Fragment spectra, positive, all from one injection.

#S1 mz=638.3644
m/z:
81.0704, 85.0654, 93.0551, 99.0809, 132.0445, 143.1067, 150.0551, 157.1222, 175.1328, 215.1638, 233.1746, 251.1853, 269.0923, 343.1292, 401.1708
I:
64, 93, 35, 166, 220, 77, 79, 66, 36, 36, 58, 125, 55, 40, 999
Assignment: Low-mass fragments fit 157.1222 C9H17O2+, 150.0551 C8H8NO2+, 143.1067 C8H15O2+, 132.0445 C8H6NO+, 99.0809 C6H11O+, 85.0654 C5H9O+, 81.0704 C6H9+. Retention time: 8.0 min.

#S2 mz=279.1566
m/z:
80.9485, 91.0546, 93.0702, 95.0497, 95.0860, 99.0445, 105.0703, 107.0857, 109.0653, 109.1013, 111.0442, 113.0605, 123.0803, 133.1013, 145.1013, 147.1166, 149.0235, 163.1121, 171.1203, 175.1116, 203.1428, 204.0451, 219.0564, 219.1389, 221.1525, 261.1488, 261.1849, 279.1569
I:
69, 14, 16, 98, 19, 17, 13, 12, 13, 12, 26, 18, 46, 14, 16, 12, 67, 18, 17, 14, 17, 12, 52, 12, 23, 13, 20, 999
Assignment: Ion formula probably C14H24NaO4+. (p = 0.58). Retention time: 8.3 min.
Annotated peaks: m/z 91.0546 C7H7+; m/z 93.0702 C7H9+; m/z 95.0497 C6H7O+; m/z 95.0860 C7H11+; m/z 99.0445 C5H7O2+; m/z 105.0703 C8H9+; m/z 107.0857 C8H11+; m/z 109.0653 C7H9O+; m/z 109.1013 C8H13+; m/z 111.0442 C6H7O2+; m/z 113.0605 C6H9O2+; m/z 123.0803 C8H11O+; m/z 133.1013 C10H13+; m/z 145.1013 C11H13+; m/z 147.1166 C11H15+; m/z 163.1121 C11H15O+; m/z 175.1116 C12H15O+; m/z 203.1428 C14H19O+ (H5NaO3 lost); m/z 219.1389 C14H19O2+ (H5NaO2 lost); m/z 221.1525 C12H22NaO2+ (C2H2O2 lost); m/z 279.1569 C14H24NaO4+ precursor

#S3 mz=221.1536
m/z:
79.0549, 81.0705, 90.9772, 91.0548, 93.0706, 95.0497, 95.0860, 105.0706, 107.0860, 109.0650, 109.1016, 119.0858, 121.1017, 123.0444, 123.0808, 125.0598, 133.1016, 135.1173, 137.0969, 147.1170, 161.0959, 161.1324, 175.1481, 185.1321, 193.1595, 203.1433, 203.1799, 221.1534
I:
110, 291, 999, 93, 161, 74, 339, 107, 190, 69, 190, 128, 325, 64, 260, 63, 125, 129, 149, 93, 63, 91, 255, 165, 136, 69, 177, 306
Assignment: The ion is C14H21O2+. (p = 1.00). Retention time: 8.3 min.
Annotated peaks: m/z 79.0549 C6H7+; m/z 81.0705 C6H9+; m/z 91.0548 C7H7+; m/z 93.0706 C7H9+; m/z 95.0497 C6H7O+; m/z 95.0860 C7H11+; m/z 105.0706 C8H9+; m/z 107.0860 C8H11+; m/z 109.0650 C7H9O+; m/z 109.1016 C8H13+; m/z 119.0858 C9H11+; m/z 123.0444 C7H7O2+ (C7H14 lost); m/z 123.0808 C8H11O+ (C6H10O lost); m/z 125.0598 C7H9O2+ (C7H12 lost); m/z 133.1016 C10H13+ (C4H8O2 lost); m/z 135.1173 C10H15+ (C4H6O2 lost); m/z 137.0969 C9H13O+ (C5H8O lost); m/z 147.1170 C11H15+ (C3H6O2 lost); m/z 161.0959 C11H13O+ (C3H8O lost); m/z 161.1324 C12H17+ (C2H4O2 lost); m/z 175.1481 C13H19+ (CH2O2 lost); m/z 185.1321 C14H17+ (2 H2O lost); m/z 193.1595 C13H21O+ (CO lost); m/z 203.1433 C14H19O+ (H2O lost); m/z 221.1534 C14H21O2+ precursor

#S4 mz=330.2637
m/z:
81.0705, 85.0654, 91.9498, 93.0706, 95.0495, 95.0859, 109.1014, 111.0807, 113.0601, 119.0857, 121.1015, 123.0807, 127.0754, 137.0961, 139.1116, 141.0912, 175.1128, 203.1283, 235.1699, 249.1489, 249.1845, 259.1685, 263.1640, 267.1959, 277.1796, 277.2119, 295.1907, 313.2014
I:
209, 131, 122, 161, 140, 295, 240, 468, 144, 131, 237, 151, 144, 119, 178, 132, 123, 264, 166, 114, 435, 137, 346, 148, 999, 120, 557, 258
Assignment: C18H36NO4+; most likely C18H32O4 as [M+NH4]+. No structure assigned. (p = 0.76). Retention time: 8.5 min.
Annotated peaks: m/z 81.0705 C6H9+; m/z 85.0654 C5H9O+; m/z 93.0706 C7H9+; m/z 95.0495 C6H7O+; m/z 95.0859 C7H11+; m/z 109.1014 C8H13+; m/z 111.0807 C7H11O+; m/z 113.0601 C6H9O2+; m/z 119.0857 C9H11+; m/z 123.0807 C8H11O+; m/z 127.0754 C7H11O2+; m/z 137.0961 C9H13O+; m/z 139.1116 C9H15O+; m/z 141.0912 C8H13O2+; m/z 175.1128 C12H15O+; m/z 203.1283 C10H19O4+; m/z 235.1699 C15H23O2+ (C3H13NO2 lost); m/z 267.1959 C16H27O3+ (C2H9NO lost)

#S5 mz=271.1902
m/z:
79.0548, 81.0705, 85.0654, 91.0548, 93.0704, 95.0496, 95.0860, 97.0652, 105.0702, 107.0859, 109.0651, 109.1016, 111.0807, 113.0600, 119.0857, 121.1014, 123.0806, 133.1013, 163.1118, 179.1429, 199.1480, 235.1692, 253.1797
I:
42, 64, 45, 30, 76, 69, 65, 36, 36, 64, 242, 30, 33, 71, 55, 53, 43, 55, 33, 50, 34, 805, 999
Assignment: A weak lead: FA 15:2;O2, C15H26O4, [M+H]+. (p = 0.58). Retention time: 8.4 min.
Annotated peaks: m/z 79.0548 C6H7+; m/z 81.0705 C6H9+; m/z 85.0654 C5H9O+; m/z 93.0704 C7H9+; m/z 95.0496 C6H7O+; m/z 95.0860 C7H11+; m/z 107.0859 C8H11+; m/z 109.0651 C7H9O+; m/z 113.0600 C6H9O2+; m/z 119.0857 C9H11+; m/z 123.0806 C8H11O+; m/z 133.1013 C10H13+; m/z 179.1429 C12H19O+ (C3H8O3 lost); m/z 235.1692 C15H23O2+ (2 H2O lost); m/z 253.1797 C15H25O3+ (H2O lost)

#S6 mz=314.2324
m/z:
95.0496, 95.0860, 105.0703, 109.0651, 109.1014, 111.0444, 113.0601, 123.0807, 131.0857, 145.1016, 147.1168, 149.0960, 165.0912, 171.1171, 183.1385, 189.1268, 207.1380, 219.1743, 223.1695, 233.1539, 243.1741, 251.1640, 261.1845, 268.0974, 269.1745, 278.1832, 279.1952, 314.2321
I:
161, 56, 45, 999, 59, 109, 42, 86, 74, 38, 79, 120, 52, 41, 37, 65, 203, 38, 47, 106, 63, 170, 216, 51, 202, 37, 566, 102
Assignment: C17H32NO4+; most likely C17H28O4 as [M+NH4]+. No structure assigned. (p = 0.90). Retention time: 8.1 min.
Annotated peaks: m/z 95.0496 C6H7O+; m/z 95.0860 C7H11+; m/z 105.0703 C8H9+; m/z 109.0651 C7H9O+; m/z 109.1014 C8H13+; m/z 111.0444 C6H7O2+; m/z 113.0601 C6H9O2+; m/z 123.0807 C8H11O+; m/z 131.0857 C10H11+; m/z 147.1168 C11H15+; m/z 149.0960 C10H13O+; m/z 165.0912 C10H13O2+; m/z 171.1171 C13H15+; m/z 223.1695 C14H23O2+ (C3H9NO2 lost); m/z 233.1539 C15H21O2+ (C2H11NO2 lost); m/z 243.1741 C17H23O+ (H9NO3 lost); m/z 251.1640 C15H23O3+ (C2H9NO lost); m/z 269.1745 C15H25O4+ (C2H7N lost); m/z 279.1952 C17H27O3+ (H2O + NH3 lost); m/z 314.2321 C17H32NO4+ precursor

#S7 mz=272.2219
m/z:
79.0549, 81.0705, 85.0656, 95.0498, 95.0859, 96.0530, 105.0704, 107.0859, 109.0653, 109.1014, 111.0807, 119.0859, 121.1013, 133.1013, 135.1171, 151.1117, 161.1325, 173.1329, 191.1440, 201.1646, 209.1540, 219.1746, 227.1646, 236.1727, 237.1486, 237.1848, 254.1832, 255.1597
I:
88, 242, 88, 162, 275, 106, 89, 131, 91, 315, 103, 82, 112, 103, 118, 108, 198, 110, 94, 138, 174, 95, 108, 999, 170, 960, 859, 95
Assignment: C15H30NO3+; most likely C15H26O3 as [M+NH4]+. No structure assigned. (p = 0.91). Retention time: 8.3 min.
Annotated peaks: m/z 79.0549 C6H7+; m/z 81.0705 C6H9+; m/z 85.0656 C5H9O+; m/z 95.0498 C6H7O+; m/z 95.0859 C7H11+; m/z 105.0704 C8H9+; m/z 107.0859 C8H11+; m/z 109.0653 C7H9O+; m/z 109.1014 C8H13+; m/z 111.0807 C7H11O+; m/z 119.0859 C9H11+; m/z 133.1013 C10H13+; m/z 135.1171 C10H15+; m/z 161.1325 C12H17+; m/z 173.1329 C13H17+ (C2H13NO3 lost); m/z 191.1440 C13H19O+ (C2H11NO2 lost); m/z 201.1646 C15H21+ (H9NO3 lost); m/z 209.1540 C13H21O2+ (C2H9NO lost); m/z 219.1746 C15H23O+ (2 H2O + NH3 lost); m/z 227.1646 C13H23O3+ (C2H7N lost); m/z 237.1848 C15H25O2+ (H2O + NH3 lost)

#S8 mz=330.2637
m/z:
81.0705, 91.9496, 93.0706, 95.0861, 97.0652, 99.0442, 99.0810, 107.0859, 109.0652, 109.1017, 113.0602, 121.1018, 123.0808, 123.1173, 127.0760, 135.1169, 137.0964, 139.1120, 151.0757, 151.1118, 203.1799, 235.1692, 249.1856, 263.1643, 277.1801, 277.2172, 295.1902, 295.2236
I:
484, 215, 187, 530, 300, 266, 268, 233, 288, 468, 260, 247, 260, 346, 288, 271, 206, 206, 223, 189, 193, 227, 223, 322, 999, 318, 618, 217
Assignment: Ion formula probably C18H36NO4+. (p = 0.83). Retention time: 8.3 min.
Annotated peaks: m/z 81.0705 C6H9+; m/z 93.0706 C7H9+; m/z 95.0861 C7H11+; m/z 97.0652 C6H9O+; m/z 99.0442 C5H7O2+; m/z 99.0810 C6H11O+; m/z 107.0859 C8H11+; m/z 109.0652 C7H9O+; m/z 109.1017 C8H13+; m/z 113.0602 C6H9O2+; m/z 123.0808 C8H11O+; m/z 123.1173 C9H15+; m/z 127.0760 C7H11O2+; m/z 135.1169 C10H15+; m/z 137.0964 C9H13O+; m/z 139.1120 C9H15O+; m/z 151.0757 C9H11O2+; m/z 151.1118 C10H15O+; m/z 203.1799 C15H23+; m/z 235.1692 C15H23O2+ (C3H13NO2 lost); m/z 249.1856 C16H25O2+ (C2H11NO2 lost); m/z 277.2172 C18H29O2+ (2 H2O + NH3 lost)

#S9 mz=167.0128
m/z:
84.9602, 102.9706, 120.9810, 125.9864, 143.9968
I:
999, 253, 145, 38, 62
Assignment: Likely inorganic or metal-containing ion. (p = 0.80). Retention time: 8.2 min.

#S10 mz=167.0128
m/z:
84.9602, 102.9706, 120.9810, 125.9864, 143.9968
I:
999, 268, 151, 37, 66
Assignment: Likely inorganic or metal-containing ion. (p = 0.80). Retention time: 8.1 min.

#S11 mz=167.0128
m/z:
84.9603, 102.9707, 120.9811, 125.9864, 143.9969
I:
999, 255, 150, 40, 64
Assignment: Likely inorganic or metal-containing ion. (p = 0.80). Retention time: 8.5 min.

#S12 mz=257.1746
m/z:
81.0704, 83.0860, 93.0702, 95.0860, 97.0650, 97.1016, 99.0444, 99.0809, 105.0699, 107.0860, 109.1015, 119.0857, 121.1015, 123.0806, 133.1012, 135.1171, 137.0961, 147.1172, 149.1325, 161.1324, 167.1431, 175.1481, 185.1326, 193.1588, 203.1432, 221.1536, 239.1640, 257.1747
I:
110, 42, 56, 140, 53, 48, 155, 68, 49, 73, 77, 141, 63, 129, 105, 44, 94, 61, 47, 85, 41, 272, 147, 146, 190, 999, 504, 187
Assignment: A weak lead: FA 14:2;O2, C14H24O4, [M+H]+. (p = 0.64). Retention time: 8.2 min.
Annotated peaks: m/z 81.0704 C6H9+; m/z 83.0860 C6H11+; m/z 93.0702 C7H9+; m/z 95.0860 C7H11+; m/z 97.0650 C6H9O+; m/z 97.1016 C7H13+; m/z 99.0444 C5H7O2+; m/z 99.0809 C6H11O+; m/z 105.0699 C8H9+; m/z 107.0860 C8H11+; m/z 109.1015 C8H13+; m/z 119.0857 C9H11+; m/z 123.0806 C8H11O+; m/z 133.1012 C10H13+; m/z 135.1171 C10H15+; m/z 137.0961 C9H13O+; m/z 147.1172 C11H15+; m/z 149.1325 C11H17+; m/z 161.1324 C12H17+ (C2H8O4 lost); m/z 167.1431 C11H19O+ (C3H6O3 lost); m/z 175.1481 C13H19+ (CH6O4 lost); m/z 185.1326 C14H17+ (H8O4 lost); m/z 193.1588 C13H21O+ (CH2O2 + H2O lost); m/z 203.1432 C14H19O+ (3 H2O lost); m/z 221.1536 C14H21O2+ (2 H2O lost); m/z 239.1640 C14H23O3+ (H2O lost); m/z 257.1747 C14H25O4+ precursor

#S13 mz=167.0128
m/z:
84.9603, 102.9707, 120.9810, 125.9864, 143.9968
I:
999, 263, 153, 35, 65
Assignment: Likely inorganic or metal-containing ion. (p = 0.80). Retention time: 8.3 min.

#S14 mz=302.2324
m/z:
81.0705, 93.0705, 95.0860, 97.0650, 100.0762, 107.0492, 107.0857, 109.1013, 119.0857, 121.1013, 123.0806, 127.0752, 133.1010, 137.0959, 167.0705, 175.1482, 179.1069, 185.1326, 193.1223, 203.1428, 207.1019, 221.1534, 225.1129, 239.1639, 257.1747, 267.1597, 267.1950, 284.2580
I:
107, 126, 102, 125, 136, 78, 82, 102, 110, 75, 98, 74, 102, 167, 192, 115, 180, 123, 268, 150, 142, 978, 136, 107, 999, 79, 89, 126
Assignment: C16H32NO4+; most likely C16H28O4 as [M+NH4]+. No structure assigned. (p = 0.89). Retention time: 8.1 min.
Annotated peaks: m/z 81.0705 C6H9+; m/z 93.0705 C7H9+; m/z 95.0860 C7H11+; m/z 97.0650 C6H9O+; m/z 107.0492 C7H7O+; m/z 107.0857 C8H11+; m/z 109.1013 C8H13+; m/z 119.0857 C9H11+; m/z 123.0806 C8H11O+; m/z 127.0752 C7H11O2+; m/z 133.1010 C10H13+; m/z 137.0959 C9H13O+; m/z 175.1482 C13H19+; m/z 185.1326 C14H17+; m/z 203.1428 C14H19O+ (C2H13NO3 lost); m/z 221.1534 C14H21O2+ (C2H11NO2 lost); m/z 239.1639 C14H23O3+ (C2H9NO lost); m/z 257.1747 C14H25O4+ (C2H7N lost)

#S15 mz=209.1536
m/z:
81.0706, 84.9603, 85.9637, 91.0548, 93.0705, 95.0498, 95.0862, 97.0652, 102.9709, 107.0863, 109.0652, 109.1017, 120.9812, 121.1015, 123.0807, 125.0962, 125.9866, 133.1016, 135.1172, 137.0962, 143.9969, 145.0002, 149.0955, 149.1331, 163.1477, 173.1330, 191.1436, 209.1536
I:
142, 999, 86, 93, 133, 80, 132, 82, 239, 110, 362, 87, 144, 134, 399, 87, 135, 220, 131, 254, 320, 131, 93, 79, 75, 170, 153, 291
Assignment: The ion is C13H21O2+. (p = 1.00). Retention time: 8.2 min.
Annotated peaks: m/z 81.0706 C6H9+; m/z 91.0548 C7H7+; m/z 93.0705 C7H9+; m/z 95.0498 C6H7O+; m/z 95.0862 C7H11+; m/z 97.0652 C6H9O+; m/z 107.0863 C8H11+; m/z 109.0652 C7H9O+; m/z 109.1017 C8H13+; m/z 123.0807 C8H11O+ (C5H10O lost); m/z 125.0962 C8H13O+ (C5H8O lost); m/z 133.1016 C10H13+ (C3H8O2 lost); m/z 135.1172 C10H15+ (C3H6O2 lost); m/z 137.0962 C9H13O+ (C4H8O lost); m/z 149.1331 C11H17+ (C2H4O2 lost); m/z 163.1477 C12H19+ (CH2O2 lost); m/z 173.1330 C13H17+ (2 H2O lost); m/z 191.1436 C13H19O+ (H2O lost); m/z 209.1536 C13H21O2+ precursor
Candidates for C13H20O2 [M+H]+, with the chance of each: CC(=O)C=CC12OC1(C)CCCC2(C)C: 32%; CC12CCC(O)C(C)(C)C1=CCCC2=O: 9%; CC1=CC(=O)CC(C)(C)C1C=CC(C)O: 5%; not listed: 54%

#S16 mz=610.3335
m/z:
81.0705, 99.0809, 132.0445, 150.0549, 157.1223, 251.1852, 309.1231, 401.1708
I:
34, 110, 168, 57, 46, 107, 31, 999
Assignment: Ion formula probably C30H48N3O10+. A better scan would help confirm this. Retention time: 8.1 min.

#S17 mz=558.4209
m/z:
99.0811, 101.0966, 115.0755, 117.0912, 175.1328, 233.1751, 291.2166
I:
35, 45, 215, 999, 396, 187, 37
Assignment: [M+NH4]+ of C27H56O10; best candidate, uncertain: PPG (9), CC(O)COC(C)COC(C)COC(C)COC(C)COC(C)COC(C)COC(C)COC(C)CO. Likely class: Organooxygen compounds. (p = 0.67). Retention time: 8.6 min.
Annotated peaks: m/z 101.0966 C6H13O+; m/z 115.0755 C6H11O2+; m/z 117.0912 C6H13O2+; m/z 175.1328 C9H19O3+; m/z 233.1751 C12H25O4+
Candidates for C27H56O10 [M+NH4]+, with the chance of each: PPG (9), CC(O)COC(C)COC(C)COC(C)COC(C)COC(C)COC(C)COC(C)COC(C)CO: 67%; not listed: 33%

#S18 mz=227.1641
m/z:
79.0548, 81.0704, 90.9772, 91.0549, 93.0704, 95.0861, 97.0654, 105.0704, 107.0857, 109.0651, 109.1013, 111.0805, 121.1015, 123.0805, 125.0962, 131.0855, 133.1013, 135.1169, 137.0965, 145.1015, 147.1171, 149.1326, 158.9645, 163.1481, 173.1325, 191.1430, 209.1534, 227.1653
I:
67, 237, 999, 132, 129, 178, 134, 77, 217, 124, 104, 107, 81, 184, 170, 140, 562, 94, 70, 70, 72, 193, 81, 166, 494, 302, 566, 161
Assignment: C13H23O3+; most likely C13H22O3 as [M+H]+. No structure assigned. (p = 0.87). Retention time: 8.2 min.
Annotated peaks: m/z 79.0548 C6H7+; m/z 81.0704 C6H9+; m/z 91.0549 C7H7+; m/z 93.0704 C7H9+; m/z 95.0861 C7H11+; m/z 97.0654 C6H9O+; m/z 105.0704 C8H9+; m/z 107.0857 C8H11+; m/z 109.0651 C7H9O+; m/z 109.1013 C8H13+; m/z 111.0805 C7H11O+; m/z 123.0805 C8H11O+; m/z 125.0962 C8H13O+; m/z 131.0855 C10H11+ (C3H12O3 lost); m/z 133.1013 C10H13+ (C3H10O3 lost); m/z 135.1169 C10H15+ (C3H8O3 lost); m/z 137.0965 C9H13O+ (C4H10O2 lost); m/z 145.1015 C11H13+ (C2H10O3 lost); m/z 147.1171 C11H15+ (C2H8O3 lost); m/z 149.1326 C11H17+ (C2H6O3 lost); m/z 163.1481 C12H19+ (CH2O2 + H2O lost); m/z 173.1325 C13H17+ (3 H2O lost); m/z 191.1430 C13H19O+ (2 H2O lost); m/z 209.1534 C13H21O2+ (H2O lost); m/z 227.1653 C13H23O3+ precursor
Candidates for C13H22O3 [M+H]+, with the chance of each: tridecane-2,7,12-trione, CC(=O)CCCCC(=O)CCCCC(C)=O: 21%; not listed: 79%

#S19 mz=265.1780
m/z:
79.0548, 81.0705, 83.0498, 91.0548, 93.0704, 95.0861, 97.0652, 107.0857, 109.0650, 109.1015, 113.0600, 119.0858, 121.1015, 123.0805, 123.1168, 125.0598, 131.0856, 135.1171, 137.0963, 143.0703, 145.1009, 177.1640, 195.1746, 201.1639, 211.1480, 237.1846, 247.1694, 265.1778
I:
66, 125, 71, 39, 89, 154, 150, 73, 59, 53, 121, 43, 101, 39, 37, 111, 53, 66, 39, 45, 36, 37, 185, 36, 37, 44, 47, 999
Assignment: Neutral losses: CO to 237.1846, 3 H2O to 211.1480. Low-mass fragments fit 143.0703 C7H11O3+, 131.0856 C10H11+, 125.0598 C7H9O2+, 123.1168 C9H15+, 123.0805 C8H11O+, 113.0600 C6H9O2+, 109.1015 C8H13+, 97.0652 C6H9O+, 95.0861 C7H11+, 83.0498 C5H7O+, 81.0705 C6H9+. Retention time: 8.4 min.

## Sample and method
Instrument: Q Exactive
Study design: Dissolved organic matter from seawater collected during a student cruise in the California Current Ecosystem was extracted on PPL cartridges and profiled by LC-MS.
Run type: blank
Data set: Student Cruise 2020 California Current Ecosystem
Keywords: DOM, Ocean, CCE
